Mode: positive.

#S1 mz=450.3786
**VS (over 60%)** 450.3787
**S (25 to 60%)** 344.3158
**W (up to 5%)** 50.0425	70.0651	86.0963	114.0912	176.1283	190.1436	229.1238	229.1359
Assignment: Tentatively CCCCCCCCCCCCN(CCOCCOCCO)CCOCCOCCO or a related isomer (C24H51NO6, [M+H]+). Estimated probability 0.63. Collision energy 30.
Possible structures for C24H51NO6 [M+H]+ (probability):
  63% CCCCCCCCCCCCN(CCOCCOCCO)CCOCCOCCO
  37% something else
Peak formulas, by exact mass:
  450.3787: precursor
  344.3158: C20H42NO3+
  190.1436: C9H20NO3+
  176.1283: C8H18NO3+
  114.0912: C6H12NO+
  86.0963: C5H12N+
  70.0651: C4H8N+

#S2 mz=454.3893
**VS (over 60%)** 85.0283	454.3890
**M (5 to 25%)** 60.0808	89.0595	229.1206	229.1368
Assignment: By mass alone: 89.0595 C4H9O2+, 85.0283 C4H5O2+, 60.0808 C3H10N+. Often a marker: 85.0283 (the acylcarnitine marker); isomers are possible. Tentative formulas, best first: C27H52NO4+, score 0.29. Collision energy 30.

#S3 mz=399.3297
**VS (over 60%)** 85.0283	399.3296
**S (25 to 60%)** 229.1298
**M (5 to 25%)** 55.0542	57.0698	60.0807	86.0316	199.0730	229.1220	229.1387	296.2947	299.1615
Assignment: The ion is C23H44NO4+. What was isolated is the M+1 isotope of that ion. Estimated probability 0.96. Collision energy 30.

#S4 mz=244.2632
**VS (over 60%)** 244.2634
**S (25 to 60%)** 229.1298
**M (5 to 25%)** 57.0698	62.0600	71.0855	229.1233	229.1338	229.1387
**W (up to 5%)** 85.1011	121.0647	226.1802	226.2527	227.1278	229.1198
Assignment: Ion C15H34NO+, likely [M+H]+ of C15H33NO; structure open. Collision energy 30.

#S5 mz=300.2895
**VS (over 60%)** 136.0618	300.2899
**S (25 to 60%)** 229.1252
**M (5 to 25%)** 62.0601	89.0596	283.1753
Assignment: Ion C18H38NO2+, likely [M+H]+ of C18H37NO2; structure open. Much of the strong signal is not assigned to this ion. Collision energy 30.

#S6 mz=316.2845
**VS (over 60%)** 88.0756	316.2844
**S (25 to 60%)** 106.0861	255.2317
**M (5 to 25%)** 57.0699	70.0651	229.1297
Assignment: [M+H]+ of C18H37NO3; probably N,N-bis(2-hydroxyethyl)tetradecanamide, CCCCCCCCCCCCCC(=O)N(CCO)CCO or a near isomer. Estimated probability 0.71. Collision energy 30.
Possible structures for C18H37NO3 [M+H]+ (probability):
  71% N,N-bis(2-hydroxyethyl)tetradecanamide, CCCCCCCCCCCCCC(=O)N(CCO)CCO
  29% something else
Peak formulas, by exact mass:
  316.2844: precursor
  255.2317: C16H31O2+ (C2H7NO lost)
  106.0861: C4H12NO2+
  88.0756: C4H10NO+
  70.0651: C4H8N+
  57.0699: C4H9+

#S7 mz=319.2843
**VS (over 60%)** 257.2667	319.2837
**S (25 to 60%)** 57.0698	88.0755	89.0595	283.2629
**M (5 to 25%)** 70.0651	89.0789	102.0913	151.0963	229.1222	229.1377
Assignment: Neutral losses: 2 H2O to 283.2629. By mass alone: 151.0963 C6H15O4+, 102.0913 C5H12NO+, 89.0595 C4H9O2+, 88.0755 C4H10NO+, 70.0651 C4H8N+, 57.0698 C4H9+. Often a marker: 89.0595 (polyethylene glycol unit), 70.0651 (proline immonium); isomers are possible. Collision energy 30.

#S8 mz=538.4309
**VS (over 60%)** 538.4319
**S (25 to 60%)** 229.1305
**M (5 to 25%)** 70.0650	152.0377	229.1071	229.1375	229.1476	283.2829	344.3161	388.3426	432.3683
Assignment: By mass alone: 70.0650 C4H8N+. Often a marker: 70.0650 (proline immonium); isomers are possible. Tentative formulas, best first: C28H60NO8+, score 0.44. Collision energy 30.

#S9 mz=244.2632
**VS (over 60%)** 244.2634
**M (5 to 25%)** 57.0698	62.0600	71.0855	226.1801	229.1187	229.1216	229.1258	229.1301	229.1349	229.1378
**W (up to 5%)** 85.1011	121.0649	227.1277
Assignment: Ion C15H34NO+, likely [M+H]+ of C15H33NO; structure open. Collision energy 30.

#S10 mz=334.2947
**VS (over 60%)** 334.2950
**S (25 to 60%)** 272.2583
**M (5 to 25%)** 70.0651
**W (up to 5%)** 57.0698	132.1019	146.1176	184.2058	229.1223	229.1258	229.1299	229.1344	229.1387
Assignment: Tentatively 2-[2-[decyl-[2-(2-hydroxyethoxy)ethyl]amino]ethoxy]ethanol, CCCCCCCCCCN(CCOCCO)CCOCCO or a related isomer (C18H39NO4, [M+H]+). Estimated probability 0.69. Collision energy 30.
Possible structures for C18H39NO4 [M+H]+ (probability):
  69% 2-[2-[decyl-[2-(2-hydroxyethoxy)ethyl]amino]ethoxy]ethanol, CCCCCCCCCCN(CCOCCO)CCOCCO
  31% something else
Peak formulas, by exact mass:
  334.2950: precursor
  272.2583: C16H34NO2+ (C2H6O2 lost)
  184.2058: C12H26N+
  146.1176: C7H16NO2+
  132.1019: C6H14NO2+
  70.0651: C4H8N+
  57.0698: C4H9+

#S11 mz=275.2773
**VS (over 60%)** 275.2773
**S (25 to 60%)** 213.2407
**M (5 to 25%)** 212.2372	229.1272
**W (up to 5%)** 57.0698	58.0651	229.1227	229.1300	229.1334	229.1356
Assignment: The ion is C16H36NO2+. What was isolated is the M+1 isotope of that ion. Collision energy 30.

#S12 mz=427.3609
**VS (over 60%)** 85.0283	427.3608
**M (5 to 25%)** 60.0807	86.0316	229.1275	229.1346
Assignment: The ion is C25H48NO4+. What was isolated is the M+1 isotope of that ion. Estimated probability 0.97. Collision energy 30.

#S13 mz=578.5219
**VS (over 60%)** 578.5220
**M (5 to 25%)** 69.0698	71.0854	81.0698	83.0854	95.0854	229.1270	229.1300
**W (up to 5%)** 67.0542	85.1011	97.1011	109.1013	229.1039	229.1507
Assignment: By mass alone: 109.1013 C8H13+, 97.1011 C7H13+, 95.0854 C7H11+, 85.1011 C6H13+, 83.0854 C6H11+, 81.0698 C6H9+, 71.0854 C5H11+, 69.0698 C5H9+, 67.0542 C5H7+. Collision energy 30.

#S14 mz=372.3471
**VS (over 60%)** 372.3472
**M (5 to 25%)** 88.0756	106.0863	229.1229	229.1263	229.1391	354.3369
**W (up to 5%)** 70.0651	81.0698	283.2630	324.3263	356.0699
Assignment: Tentative composition C22H46NO3+. Estimated probability 0.80. Collision energy 30.
Peak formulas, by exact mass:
  372.3472: precursor
  354.3369: C22H44NO2+ (H2O lost)
  324.3263: C21H42NO+ (CH4O2 lost)
  283.2630: C18H35O2+ (C4H11NO lost)
  106.0863: C4H12NO2+
  88.0756: C4H10NO+
  81.0698: C6H9+
  70.0651: C4H8N+

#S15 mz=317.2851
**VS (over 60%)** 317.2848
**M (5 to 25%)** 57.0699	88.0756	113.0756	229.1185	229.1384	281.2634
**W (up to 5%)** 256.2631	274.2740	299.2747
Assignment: Neutral losses: H2O to 299.2747, 2 H2O to 281.2634. By mass alone: 88.0756 C4H10NO+, 57.0699 C4H9+. Collision energy 30.

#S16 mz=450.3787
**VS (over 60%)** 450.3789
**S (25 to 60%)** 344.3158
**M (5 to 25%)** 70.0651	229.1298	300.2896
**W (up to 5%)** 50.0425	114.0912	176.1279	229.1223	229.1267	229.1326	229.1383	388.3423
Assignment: Tentatively CCCCCCCCCCCCN(CCOCCOCCO)CCOCCOCCO or a related isomer (C24H51NO6, [M+H]+). Estimated probability 0.61. Collision energy 30.
Possible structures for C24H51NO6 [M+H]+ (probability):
  61% CCCCCCCCCCCCN(CCOCCOCCO)CCOCCOCCO
  39% something else
Peak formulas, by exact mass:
  450.3789: precursor
  388.3423: C22H46NO4+ (C2H6O2 lost)
  344.3158: C20H42NO3+
  300.2896: C18H38NO2+
  176.1279: C8H18NO3+
  114.0912: C6H12NO+
  70.0651: C4H8N+

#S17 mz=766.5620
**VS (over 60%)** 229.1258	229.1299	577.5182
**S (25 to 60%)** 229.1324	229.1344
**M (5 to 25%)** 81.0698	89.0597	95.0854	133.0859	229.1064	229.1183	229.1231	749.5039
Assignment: By mass alone: 133.0859 C6H13O3+, 95.0854 C7H11+, 89.0597 C4H9O2+, 81.0698 C6H9+. Collision energy 30.

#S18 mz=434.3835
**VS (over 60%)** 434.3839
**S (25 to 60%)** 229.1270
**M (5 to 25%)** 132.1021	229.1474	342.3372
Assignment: Tentative composition C24H52NO5+. A better scan would help confirm this. Collision energy 30.

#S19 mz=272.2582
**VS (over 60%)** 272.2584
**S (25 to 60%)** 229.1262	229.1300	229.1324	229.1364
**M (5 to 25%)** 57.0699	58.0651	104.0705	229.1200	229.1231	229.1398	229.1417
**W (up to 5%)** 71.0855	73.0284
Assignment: The ion is C16H34NO2+. Much of the strong signal is not assigned to this ion. Collision energy 30.

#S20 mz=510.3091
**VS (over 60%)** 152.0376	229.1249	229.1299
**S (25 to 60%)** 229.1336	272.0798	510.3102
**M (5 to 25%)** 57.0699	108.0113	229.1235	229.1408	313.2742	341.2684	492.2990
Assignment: Neutral losses: H2O to 492.2990. By mass alone: 57.0699 C4H9+. Collision energy 30.

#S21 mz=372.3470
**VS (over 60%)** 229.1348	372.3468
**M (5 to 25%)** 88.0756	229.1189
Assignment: Tentative composition C22H46NO3+. Collision energy 30.

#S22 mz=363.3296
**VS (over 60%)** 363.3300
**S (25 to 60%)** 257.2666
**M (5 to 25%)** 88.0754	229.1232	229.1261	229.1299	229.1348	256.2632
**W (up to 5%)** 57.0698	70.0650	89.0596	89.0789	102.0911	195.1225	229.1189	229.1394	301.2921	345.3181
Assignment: The ion is C20H44NO4+. What was isolated is the M+1 isotope of that ion. Collision energy 30.

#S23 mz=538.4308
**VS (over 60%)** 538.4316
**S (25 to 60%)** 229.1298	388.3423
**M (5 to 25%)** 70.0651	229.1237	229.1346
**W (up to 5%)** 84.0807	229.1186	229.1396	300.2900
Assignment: By mass alone: 84.0807 C5H10N+, 70.0651 C4H8N+. Often a marker: 70.0651 (proline immonium); isomers are possible. Collision energy 30.

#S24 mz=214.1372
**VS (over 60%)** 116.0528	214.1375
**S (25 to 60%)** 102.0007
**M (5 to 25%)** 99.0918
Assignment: Ion C10H20N3S+, likely [M+H]+ of C10H19N3S; structure open. Estimated probability 0.87. Collision energy 30.
Peak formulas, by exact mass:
  214.1375: precursor
  116.0528: C5H10NS+ (C5H10N2 lost)
  99.0918: C5H11N2+

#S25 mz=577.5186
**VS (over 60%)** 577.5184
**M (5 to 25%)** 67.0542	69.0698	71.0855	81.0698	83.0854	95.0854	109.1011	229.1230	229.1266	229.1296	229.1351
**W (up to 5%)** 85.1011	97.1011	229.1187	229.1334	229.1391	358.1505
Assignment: Tentative composition C37H69O4+. This spectrum alone may not be enough to confirm it. Estimated probability 0.80. Collision energy 30.
Peak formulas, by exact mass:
  577.5184: precursor
  109.1011: C8H13+
  97.1011: C7H13+
  95.0854: C7H11+
  85.1011: C6H13+
  83.0854: C6H11+
  81.0698: C6H9+
  71.0855: C5H11+
  69.0698: C5H9+
  67.0542: C5H7+
